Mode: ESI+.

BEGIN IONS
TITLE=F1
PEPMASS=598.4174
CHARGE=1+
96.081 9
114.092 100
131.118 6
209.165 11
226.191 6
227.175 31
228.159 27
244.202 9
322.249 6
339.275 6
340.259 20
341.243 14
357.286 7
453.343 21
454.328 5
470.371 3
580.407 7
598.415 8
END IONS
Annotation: Likely formula C30H55N5O7 ([M+H]+, ion C30H56N5O7+). Likely class: Fatty Acyls. (p = 0.82). Elutes at 247 s.
Structure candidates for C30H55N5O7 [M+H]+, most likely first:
0.10 NC(=O)CCCCCNC(=O)CCCCCNC(=O)CCCCCNC(=O)CCCCCNC(=O)CCCCC(=O)O (in silico)
0.90 not listed
Peak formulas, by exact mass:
598.415 = C30H56N5O7+ (precursor)
454.328 = C24H44N3O5+
453.343 = C24H45N4O4+
341.243 = C18H33N2O4+
322.249 = C18H32N3O2+
244.202 = C12H26N3O2+
228.159 = C12H22NO3+
227.175 = C12H23N2O2+
226.191 = C12H24N3O+
209.165 = C12H21N2O+
131.118 = C6H15N2O+
114.092 = C6H12NO+
96.081 = C6H10N+

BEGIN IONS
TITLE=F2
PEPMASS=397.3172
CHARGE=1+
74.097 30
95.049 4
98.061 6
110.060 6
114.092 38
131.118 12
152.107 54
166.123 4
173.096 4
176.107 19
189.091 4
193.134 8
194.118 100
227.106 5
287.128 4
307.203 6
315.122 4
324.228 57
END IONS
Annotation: Low-mass fragments fit 152.107 C9H14NO+, 131.118 C6H15N2O+, 114.092 C6H12NO+, 110.060 C6H8NO+, 98.061 C5H8NO+, 74.097 C4H12N+. Elutes at 248 s.

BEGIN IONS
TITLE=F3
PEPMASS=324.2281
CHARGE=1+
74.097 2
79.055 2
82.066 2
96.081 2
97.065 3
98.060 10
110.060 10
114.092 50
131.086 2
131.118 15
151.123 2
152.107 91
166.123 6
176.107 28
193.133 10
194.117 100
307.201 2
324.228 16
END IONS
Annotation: Likely formula C17H29N3O3 ([M+H]+, ion C17H30N3O3+). (p = 0.86). Elutes at 248 s.
Peak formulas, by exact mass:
324.228 = C17H30N3O3+ (precursor)
194.117 = C11H16NO2+
193.133 = C11H17N2O+
176.107 = C11H14NO+
166.123 = C10H16NO+
152.107 = C9H14NO+
131.118 = C6H15N2O+
114.092 = C6H12NO+
110.060 = C6H8NO+
98.060 = C5H8NO+

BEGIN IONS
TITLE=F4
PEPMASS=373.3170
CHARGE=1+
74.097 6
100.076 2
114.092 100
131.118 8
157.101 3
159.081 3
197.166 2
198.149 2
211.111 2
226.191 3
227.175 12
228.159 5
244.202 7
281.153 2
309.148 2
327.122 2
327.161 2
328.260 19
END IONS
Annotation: Ranked ion formulas (unconfirmed): C19H41N4O3+ 0.27. Neutral losses: C2H7N to 328.260. Low-mass fragments fit 114.092 C6H12NO+, 74.097 C4H12N+. Elutes at 249 s.

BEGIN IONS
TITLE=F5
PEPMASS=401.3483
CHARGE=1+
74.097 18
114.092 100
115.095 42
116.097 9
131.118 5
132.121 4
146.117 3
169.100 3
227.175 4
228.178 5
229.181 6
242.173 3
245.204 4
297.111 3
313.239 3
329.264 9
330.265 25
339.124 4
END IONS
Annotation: Low-mass fragments fit 114.092 C6H12NO+, 74.097 C4H12N+. Elutes at 249 s.

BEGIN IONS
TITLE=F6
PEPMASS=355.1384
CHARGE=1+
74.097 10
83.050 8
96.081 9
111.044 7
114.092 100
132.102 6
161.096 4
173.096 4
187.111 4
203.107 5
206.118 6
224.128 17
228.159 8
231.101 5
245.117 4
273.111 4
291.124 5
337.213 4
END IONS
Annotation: Tentative composition C17H23O8+. This scan alone may not settle the call. Some main peaks are unassigned, so the spectrum may be mixed. Elutes at 250 s.

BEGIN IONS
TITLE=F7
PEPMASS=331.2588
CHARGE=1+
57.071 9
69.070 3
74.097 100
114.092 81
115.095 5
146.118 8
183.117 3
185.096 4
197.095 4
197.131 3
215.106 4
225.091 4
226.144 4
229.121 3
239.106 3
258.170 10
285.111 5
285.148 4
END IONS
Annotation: Tentative composition C17H35N2O4+. (p = 0.52). Elutes at 250 s.
Peak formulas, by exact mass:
258.170 = C13H24NO4+ loss of C4H11N
146.118 = C7H16NO2+
114.092 = C6H12NO+
74.097 = C4H12N+
57.071 = C4H9+

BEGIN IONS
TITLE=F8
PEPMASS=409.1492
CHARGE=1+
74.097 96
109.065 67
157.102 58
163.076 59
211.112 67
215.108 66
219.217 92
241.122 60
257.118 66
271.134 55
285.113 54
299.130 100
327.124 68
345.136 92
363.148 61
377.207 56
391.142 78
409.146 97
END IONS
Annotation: Composition C20H25O9+; not identified further. Likely class: Prenol lipids. (p = 0.97). Elutes at 251 s.
Peak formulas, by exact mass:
409.146 = C20H25O9+ (precursor)
327.124 = C19H19O5+ loss of CH6O4
285.113 = C17H17O4+
271.134 = C17H19O3+
257.118 = C16H17O3+
241.122 = C16H17O2+
215.108 = C14H15O2+
211.112 = C15H15O+
163.076 = C10H11O2+
157.102 = C12H13+
109.065 = C7H9O+

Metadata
Source given for the study: environmental samples
Instrument: Q Exactive
This injection: material: seawater dissolved organic matter (PPL extract); method: LC-MS/MS positive mode, Q Exactive; setting: shipboard incubation experiment
Data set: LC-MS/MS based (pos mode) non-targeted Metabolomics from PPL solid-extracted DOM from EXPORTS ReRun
Keywords: dom, EXPORTS, Marine Metabolomics
Repository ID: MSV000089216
